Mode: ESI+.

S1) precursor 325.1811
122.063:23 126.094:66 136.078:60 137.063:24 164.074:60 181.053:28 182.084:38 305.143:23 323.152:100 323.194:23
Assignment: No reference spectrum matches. No formula scored well. Retention 194 s.

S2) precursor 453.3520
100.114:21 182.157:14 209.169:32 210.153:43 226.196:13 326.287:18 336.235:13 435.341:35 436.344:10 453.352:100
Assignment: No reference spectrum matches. No formula scored well. Neutral losses: H2O to 435.341. Low-mass fragments fit 100.114 C6H14N+. Retention 199 s.

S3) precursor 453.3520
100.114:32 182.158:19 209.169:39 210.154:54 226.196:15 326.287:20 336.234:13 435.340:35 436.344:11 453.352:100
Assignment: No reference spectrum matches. No formula scored well. Neutral losses: H2O to 435.340. Low-mass fragments fit 100.114 C6H14N+. Retention 200 s.

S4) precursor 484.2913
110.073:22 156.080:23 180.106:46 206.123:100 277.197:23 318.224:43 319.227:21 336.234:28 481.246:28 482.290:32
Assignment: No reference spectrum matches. No formula scored well. Retention 219 s.

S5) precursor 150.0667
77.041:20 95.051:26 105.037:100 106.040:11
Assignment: Likely formula C7H7N3O ([M+H]+, ion C7H8N3O+). Some main peaks are unassigned, so the spectrum may be mixed. Retention 220 s.

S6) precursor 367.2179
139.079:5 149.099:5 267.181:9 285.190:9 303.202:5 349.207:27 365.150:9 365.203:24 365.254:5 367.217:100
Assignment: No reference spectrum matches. No formula scored well. Neutral losses: H2O to 349.207, CH2O2 + H2O to 303.202. Retention 224 s.

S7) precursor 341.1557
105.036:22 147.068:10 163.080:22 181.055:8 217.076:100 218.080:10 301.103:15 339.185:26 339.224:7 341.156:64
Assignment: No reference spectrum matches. Ranked ion formulas (unconfirmed): C16H25N2O4S+ (score 0.12, explains 69%). Retention 227 s.

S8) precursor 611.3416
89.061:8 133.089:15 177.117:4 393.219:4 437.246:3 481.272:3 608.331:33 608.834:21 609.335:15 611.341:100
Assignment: Best ion formula, uncertain: C33H47N4O7+. A better scan would help confirm this. Retention 229 s.

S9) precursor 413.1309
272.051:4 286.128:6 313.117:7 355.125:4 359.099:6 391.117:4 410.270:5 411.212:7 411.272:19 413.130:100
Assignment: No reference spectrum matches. No formula scored well. Neutral losses: 3 H2O to 359.099. Retention 229 s.

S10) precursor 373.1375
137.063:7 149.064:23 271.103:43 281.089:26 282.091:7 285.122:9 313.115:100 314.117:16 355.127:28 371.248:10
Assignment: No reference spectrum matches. Ranked ion formulas (unconfirmed): C20H22FN2O2S+ (score 0.14, explains 96%). Neutral losses: H2O to 355.127, C2H4O2 to 313.115. Retention 230 s.

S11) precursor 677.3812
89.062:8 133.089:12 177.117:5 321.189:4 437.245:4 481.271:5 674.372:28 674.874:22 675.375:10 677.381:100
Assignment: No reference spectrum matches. No formula scored well. Low-mass fragments fit 89.062 C4H9O2+. Retention 235 s.

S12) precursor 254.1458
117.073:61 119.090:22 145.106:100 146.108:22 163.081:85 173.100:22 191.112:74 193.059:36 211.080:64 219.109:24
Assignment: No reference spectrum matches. No formula scored well. Neutral losses: H2O + NH3 to 219.109, C3H9NO2 to 163.081. Retention 245 s.

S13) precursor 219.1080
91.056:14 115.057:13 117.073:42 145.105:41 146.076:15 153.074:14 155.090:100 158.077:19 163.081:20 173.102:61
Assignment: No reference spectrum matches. No formula scored well. Neutral losses: CH2O2 to 173.102, CH2O2 + H2O to 155.090. Retention 245 s.

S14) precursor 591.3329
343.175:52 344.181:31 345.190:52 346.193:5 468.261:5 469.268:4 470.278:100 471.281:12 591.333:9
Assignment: Best ion formula, uncertain: C28H48N4NaO8+. This ion alone may not settle the call. Estimated probability 0.60. Retention 248 s.

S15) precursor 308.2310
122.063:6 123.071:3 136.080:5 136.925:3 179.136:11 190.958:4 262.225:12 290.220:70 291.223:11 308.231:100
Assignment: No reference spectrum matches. Ranked ion formulas (unconfirmed): C17H30N3O2+ (score 0.28, explains 21%). Neutral losses: H2O to 290.220, CH2O2 to 262.225. Retention 253 s.

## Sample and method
Source: Homo sapiens
Instrument: impact
Method: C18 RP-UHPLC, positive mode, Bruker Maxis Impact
Material: Urine
Dataset: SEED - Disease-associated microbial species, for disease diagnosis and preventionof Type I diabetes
